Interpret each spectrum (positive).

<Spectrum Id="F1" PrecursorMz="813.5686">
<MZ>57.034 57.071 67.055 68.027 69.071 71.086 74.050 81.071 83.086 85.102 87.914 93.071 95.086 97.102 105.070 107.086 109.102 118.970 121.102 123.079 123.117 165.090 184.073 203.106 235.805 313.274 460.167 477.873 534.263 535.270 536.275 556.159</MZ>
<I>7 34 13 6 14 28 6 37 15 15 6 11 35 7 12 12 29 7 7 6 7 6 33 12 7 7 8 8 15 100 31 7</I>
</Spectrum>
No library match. No formula scored well. Small ions: 123.117 C9H15+, 109.102 C8H13+, 107.086 C8H11+, 105.070 C8H9+, 97.102 C7H13+, 95.086 C7H11+, 93.071 C7H9+, 85.102 C6H13+, 83.086 C6H11+, 81.071 C6H9+, 71.086 C5H11+, 69.071 C5H9+, 67.055 C5H7+, 57.071 C4H9+, 57.034 C3H5O+. Retention 21.1 min.

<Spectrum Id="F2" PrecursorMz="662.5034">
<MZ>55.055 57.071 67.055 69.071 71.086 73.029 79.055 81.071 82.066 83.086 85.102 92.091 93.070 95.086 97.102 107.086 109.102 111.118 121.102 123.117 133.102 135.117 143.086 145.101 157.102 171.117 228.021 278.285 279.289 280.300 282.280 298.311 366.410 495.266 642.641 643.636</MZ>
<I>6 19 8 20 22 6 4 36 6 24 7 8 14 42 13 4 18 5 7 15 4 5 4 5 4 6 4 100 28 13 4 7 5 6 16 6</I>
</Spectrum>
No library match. Tentative formulas, best first: C45H64N3O+ (86% of fragment height). Small ions: 171.117 C13H15+, 145.101 C11H13+, 123.117 C9H15+, 109.102 C8H13+, 97.102 C7H13+, 95.086 C7H11+, 93.070 C7H9+, 85.102 C6H13+, 83.086 C6H11+, 82.066 C5H8N+, 81.071 C6H9+, 73.029 C3H5O2+, 71.086 C5H11+, 69.071 C5H9+, 67.055 C5H7+, 57.071 C4H9+. Retention 21.2 min.

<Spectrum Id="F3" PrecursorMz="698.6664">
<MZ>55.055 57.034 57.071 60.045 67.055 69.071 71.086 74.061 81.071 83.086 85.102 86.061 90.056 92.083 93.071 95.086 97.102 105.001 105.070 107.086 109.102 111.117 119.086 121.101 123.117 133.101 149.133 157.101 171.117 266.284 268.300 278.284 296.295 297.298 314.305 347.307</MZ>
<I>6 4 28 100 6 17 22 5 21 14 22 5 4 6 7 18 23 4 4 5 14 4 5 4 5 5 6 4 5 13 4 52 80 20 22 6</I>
<ion>"C4H7+" "C3H5O+" "C4H9+" "C2H6NO+" "C5H7+" "C5H9+" "C5H11+" "C3H8NO+" "C6H9+" "C6H11+" "C6H13+" "C4H8NO+" "C3H8NO2+" "" "C7H9+" "C7H11+" "C7H13+" "" "" "C8H11+" "C8H13+" "" "C9H11+" "" "C9H15+" "C10H13+" "C11H17+" "C12H13+" "C13H15+" "" "C18H38N+" "C19H36N+" "C19H38NO+" "" "C19H40NO2+" ""</ion>
</Spectrum>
Probably Cer 43:0;O4, C43H87NO5, as [M+H]+. (p = 0.85). Retention 21.2 min.

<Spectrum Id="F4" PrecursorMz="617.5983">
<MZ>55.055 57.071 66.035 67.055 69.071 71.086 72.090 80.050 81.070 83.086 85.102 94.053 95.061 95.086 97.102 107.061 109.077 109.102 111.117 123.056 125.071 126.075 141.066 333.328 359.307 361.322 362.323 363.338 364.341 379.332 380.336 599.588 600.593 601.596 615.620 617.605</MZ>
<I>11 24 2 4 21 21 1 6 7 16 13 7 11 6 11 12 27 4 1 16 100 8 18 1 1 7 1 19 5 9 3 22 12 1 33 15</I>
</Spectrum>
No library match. No formula scored well. Small ions: 141.066 C6H9N2O2+, 125.071 C6H9N2O+, 123.056 C6H7N2O+, 109.077 C6H9N2+, 107.061 C6H7N2+, 97.102 C7H13+, 95.086 C7H11+, 95.061 C5H7N2+, 85.102 C6H13+, 83.086 C6H11+, 81.070 C6H9+, 80.050 C5H6N+, 71.086 C5H11+, 69.071 C5H9+, 57.071 C4H9+, 55.055 C4H7+. Retention 21.3 min.

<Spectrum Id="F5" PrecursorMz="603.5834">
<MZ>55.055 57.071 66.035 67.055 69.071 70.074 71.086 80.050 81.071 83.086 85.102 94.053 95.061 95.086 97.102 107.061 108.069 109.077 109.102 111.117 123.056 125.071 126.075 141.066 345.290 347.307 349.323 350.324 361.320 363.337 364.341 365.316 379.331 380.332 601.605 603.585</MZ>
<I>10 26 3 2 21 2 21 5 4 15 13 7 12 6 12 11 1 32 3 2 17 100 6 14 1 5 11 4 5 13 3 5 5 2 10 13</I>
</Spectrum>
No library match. Tentative formulas, best first: C39H75N2O2+ (82% of fragment height). Small ions: 141.066 C6H9N2O2+, 125.071 C6H9N2O+, 123.056 C6H7N2O+, 109.077 C6H9N2+, 107.061 C6H7N2+, 97.102 C7H13+, 95.086 C7H11+, 95.061 C5H7N2+, 85.102 C6H13+, 83.086 C6H11+, 80.050 C5H6N+, 71.086 C5H11+, 69.071 C5H9+. Retention 21.4 min.

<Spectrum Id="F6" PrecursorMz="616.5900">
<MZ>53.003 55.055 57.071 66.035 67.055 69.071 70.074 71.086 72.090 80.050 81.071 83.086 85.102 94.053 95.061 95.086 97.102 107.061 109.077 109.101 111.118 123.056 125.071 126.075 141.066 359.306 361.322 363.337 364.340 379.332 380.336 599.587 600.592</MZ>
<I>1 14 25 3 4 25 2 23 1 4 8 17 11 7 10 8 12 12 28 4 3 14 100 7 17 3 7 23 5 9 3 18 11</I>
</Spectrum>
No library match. No formula scored well. Small ions: 141.066 C6H9N2O2+, 125.071 C6H9N2O+, 123.056 C6H7N2O+, 109.077 C6H9N2+, 107.061 C6H7N2+, 97.102 C7H13+, 95.086 C7H11+, 95.061 C5H7N2+, 85.102 C6H13+, 83.086 C6H11+, 81.071 C6H9+, 71.086 C5H11+, 69.071 C5H9+, 57.071 C4H9+. Retention 21.4 min.

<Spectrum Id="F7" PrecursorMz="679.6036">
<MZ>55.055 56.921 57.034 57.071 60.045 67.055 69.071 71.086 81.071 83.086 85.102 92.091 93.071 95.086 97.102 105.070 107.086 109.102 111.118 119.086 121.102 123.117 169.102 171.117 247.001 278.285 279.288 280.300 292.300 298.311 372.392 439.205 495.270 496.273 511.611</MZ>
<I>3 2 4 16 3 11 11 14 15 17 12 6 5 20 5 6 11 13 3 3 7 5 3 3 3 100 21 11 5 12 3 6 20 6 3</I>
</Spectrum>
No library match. No formula scored well. Small ions: 109.102 C8H13+, 107.086 C8H11+, 105.070 C8H9+, 97.102 C7H13+, 95.086 C7H11+, 85.102 C6H13+, 83.086 C6H11+, 81.071 C6H9+, 71.086 C5H11+, 69.071 C5H9+, 67.055 C5H7+. Retention 21.5 min.

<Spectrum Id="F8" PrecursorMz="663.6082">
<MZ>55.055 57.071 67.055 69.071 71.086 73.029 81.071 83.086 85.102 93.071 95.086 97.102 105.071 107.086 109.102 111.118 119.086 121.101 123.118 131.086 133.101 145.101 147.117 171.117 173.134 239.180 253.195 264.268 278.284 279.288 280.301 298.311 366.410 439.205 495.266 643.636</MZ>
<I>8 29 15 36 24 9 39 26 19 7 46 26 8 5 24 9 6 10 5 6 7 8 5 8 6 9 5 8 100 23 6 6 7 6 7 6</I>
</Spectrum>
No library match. No formula scored well. Small ions: 173.134 C13H17+, 171.117 C13H15+, 147.117 C11H15+, 145.101 C11H13+, 131.086 C10H11+, 123.118 C9H15+, 119.086 C9H11+, 111.118 C8H15+, 109.102 C8H13+, 107.086 C8H11+, 105.071 C8H9+, 97.102 C7H13+, 95.086 C7H11+, 93.071 C7H9+, 85.102 C6H13+, 83.086 C6H11+, 81.071 C6H9+, 73.029 C3H5O2+, 71.086 C5H11+, 69.071 C5H9+, 67.055 C5H7+, 57.071 C4H9+, 55.055 C4H7+. Retention 21.5 min.

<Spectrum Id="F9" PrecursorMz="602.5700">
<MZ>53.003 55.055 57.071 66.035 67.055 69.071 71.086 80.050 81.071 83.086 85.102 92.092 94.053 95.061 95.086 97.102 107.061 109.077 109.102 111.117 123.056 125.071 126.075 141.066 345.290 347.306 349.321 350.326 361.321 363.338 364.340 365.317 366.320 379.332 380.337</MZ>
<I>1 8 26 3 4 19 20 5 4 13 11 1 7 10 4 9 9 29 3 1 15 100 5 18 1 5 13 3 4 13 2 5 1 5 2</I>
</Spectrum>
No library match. No formula scored well. Small ions: 141.066 C6H9N2O2+, 125.071 C6H9N2O+, 123.056 C6H7N2O+, 109.077 C6H9N2+, 107.061 C6H7N2+, 97.102 C7H13+, 95.061 C5H7N2+, 85.102 C6H13+, 83.086 C6H11+, 71.086 C5H11+, 69.071 C5H9+. Retention 21.5 min.

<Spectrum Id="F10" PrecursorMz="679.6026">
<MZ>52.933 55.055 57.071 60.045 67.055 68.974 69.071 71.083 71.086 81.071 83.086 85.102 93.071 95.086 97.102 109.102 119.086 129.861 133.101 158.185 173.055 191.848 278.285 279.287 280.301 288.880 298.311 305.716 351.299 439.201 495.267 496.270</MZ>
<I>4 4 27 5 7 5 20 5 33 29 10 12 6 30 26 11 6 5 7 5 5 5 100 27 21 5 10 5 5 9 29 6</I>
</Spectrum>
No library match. No formula scored well. Small ions: 133.101 C10H13+, 119.086 C9H11+, 109.102 C8H13+, 97.102 C7H13+, 95.086 C7H11+, 93.071 C7H9+, 85.102 C6H13+, 83.086 C6H11+, 81.071 C6H9+, 71.086 C5H11+, 69.071 C5H9+, 67.055 C5H7+, 57.071 C4H9+. Retention 21.8 min.

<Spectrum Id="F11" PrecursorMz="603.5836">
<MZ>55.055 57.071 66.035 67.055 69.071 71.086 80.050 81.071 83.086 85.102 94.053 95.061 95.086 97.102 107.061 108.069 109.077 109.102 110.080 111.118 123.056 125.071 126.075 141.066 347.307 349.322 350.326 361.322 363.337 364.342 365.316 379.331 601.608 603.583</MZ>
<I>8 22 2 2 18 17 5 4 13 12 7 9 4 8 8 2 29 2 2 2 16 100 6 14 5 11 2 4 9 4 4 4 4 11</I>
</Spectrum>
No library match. Tentative formulas, best first: C39H75N2O2+ (86% of fragment height). Small ions: 141.066 C6H9N2O2+, 125.071 C6H9N2O+, 123.056 C6H7N2O+, 109.077 C6H9N2+, 107.061 C6H7N2+, 97.102 C7H13+, 95.061 C5H7N2+, 85.102 C6H13+, 83.086 C6H11+, 80.050 C5H6N+, 71.086 C5H11+, 69.071 C5H9+. Retention 21.9 min.

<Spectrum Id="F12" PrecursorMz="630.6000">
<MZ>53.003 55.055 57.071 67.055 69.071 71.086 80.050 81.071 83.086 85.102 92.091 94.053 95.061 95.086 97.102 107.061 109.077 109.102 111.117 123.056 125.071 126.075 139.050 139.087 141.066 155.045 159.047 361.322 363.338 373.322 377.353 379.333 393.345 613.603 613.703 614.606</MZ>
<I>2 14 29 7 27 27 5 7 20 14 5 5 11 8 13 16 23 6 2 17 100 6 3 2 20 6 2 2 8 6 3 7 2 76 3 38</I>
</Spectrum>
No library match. No formula scored well. Small ions: 155.045 C6H7N2O3+, 141.066 C6H9N2O2+, 125.071 C6H9N2O+, 123.056 C6H7N2O+, 109.102 C8H13+, 109.077 C6H9N2+, 107.061 C6H7N2+, 97.102 C7H13+, 95.086 C7H11+, 95.061 C5H7N2+, 85.102 C6H13+, 83.086 C6H11+, 81.071 C6H9+, 80.050 C5H6N+, 71.086 C5H11+, 69.071 C5H9+, 67.055 C5H7+, 55.055 C4H7+. Retention 21.9 min.

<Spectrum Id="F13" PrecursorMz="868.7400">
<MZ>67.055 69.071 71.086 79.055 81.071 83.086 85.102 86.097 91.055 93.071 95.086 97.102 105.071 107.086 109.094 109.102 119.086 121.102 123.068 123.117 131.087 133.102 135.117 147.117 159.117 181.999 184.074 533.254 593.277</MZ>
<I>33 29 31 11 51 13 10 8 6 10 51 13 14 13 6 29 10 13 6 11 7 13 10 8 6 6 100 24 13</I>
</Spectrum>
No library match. No formula scored well. Small ions: 159.117 C12H15+, 147.117 C11H15+, 133.102 C10H13+, 131.087 C10H11+, 123.117 C9H15+, 119.086 C9H11+, 109.102 C8H13+, 107.086 C8H11+, 105.071 C8H9+, 97.102 C7H13+, 95.086 C7H11+, 93.071 C7H9+, 91.055 C7H7+, 86.097 C5H12N+, 85.102 C6H13+, 83.086 C6H11+, 81.071 C6H9+, 79.055 C6H7+, 71.086 C5H11+, 69.071 C5H9+, 67.055 C5H7+. Retention 21.9 min.

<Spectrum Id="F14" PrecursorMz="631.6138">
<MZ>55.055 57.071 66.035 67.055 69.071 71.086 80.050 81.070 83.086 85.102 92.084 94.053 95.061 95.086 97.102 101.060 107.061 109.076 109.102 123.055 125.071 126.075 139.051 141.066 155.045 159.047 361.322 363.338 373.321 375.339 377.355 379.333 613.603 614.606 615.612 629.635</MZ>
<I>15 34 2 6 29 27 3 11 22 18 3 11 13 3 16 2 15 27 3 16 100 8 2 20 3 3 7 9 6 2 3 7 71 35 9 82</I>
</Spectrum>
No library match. No formula scored well. Small ions: 141.066 C6H9N2O2+, 125.071 C6H9N2O+, 109.076 C6H9N2+, 107.061 C6H7N2+, 97.102 C7H13+, 95.061 C5H7N2+, 85.102 C6H13+, 83.086 C6H11+, 81.070 C6H9+, 71.086 C5H11+, 69.071 C5H9+, 67.055 C5H7+, 55.055 C4H7+. Retention 22.0 min.

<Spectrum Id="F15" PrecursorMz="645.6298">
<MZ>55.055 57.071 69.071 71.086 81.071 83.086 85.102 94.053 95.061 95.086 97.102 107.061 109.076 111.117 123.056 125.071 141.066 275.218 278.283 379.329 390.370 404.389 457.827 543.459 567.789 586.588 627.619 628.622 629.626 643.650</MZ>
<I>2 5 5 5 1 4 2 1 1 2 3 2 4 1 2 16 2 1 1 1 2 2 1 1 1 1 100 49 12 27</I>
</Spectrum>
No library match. No formula scored well. Small ions: 125.071 C6H9N2O+, 71.086 C5H11+, 69.071 C5H9+, 57.071 C4H9+. Retention 22.0 min.

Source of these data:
Species: Theonella swinhoei
Instrument: Q Exactive
Preparation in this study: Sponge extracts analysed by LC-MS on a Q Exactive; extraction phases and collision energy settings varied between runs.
Sample metadata: extract: 1-phase extraction
Study: Theonella swinhoei (white chemotype)
